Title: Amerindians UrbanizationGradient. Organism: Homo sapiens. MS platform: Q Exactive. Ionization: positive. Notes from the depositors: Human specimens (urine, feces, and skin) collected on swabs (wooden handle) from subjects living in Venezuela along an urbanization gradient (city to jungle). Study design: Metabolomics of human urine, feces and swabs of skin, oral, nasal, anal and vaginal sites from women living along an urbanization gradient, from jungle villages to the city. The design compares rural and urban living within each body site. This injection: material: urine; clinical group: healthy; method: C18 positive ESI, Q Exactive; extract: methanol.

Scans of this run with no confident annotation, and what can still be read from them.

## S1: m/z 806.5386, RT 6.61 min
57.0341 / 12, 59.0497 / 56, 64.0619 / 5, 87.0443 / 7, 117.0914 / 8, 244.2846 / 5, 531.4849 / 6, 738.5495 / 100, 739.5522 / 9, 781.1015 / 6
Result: Low-mass fragments fit 117.0914 C6H13O2+, 87.0443 C4H7O2+, 59.0497 C3H7O+, 57.0341 C3H5O+.

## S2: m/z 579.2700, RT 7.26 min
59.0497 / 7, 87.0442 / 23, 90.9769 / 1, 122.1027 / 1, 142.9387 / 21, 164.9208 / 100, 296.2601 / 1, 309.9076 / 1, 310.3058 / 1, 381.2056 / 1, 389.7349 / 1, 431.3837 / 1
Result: Low-mass fragments fit 87.0442 C4H7O2+, 59.0497 C3H7O+.

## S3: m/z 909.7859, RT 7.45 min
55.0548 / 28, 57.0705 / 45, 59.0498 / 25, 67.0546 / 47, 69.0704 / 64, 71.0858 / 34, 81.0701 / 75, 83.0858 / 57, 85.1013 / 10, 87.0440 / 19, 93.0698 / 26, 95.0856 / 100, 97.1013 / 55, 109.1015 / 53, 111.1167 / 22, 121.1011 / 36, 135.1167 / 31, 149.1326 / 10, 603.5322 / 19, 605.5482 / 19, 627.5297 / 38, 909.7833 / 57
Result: Low-mass fragments fit 149.1326 C11H17+, 135.1167 C10H15+, 121.1011 C9H13+, 111.1167 C8H15+, 109.1015 C8H13+, 97.1013 C7H13+, 95.0856 C7H11+, 93.0698 C7H9+, 87.0440 C4H7O2+, 85.1013 C6H13+, 83.0858 C6H11+, 81.0701 C6H9+, 71.0858 C5H11+, 69.0704 C5H9+, 67.0546 C5H7+, 59.0498 C3H7O+, 57.0705 C4H9+, 55.0548 C4H7+.
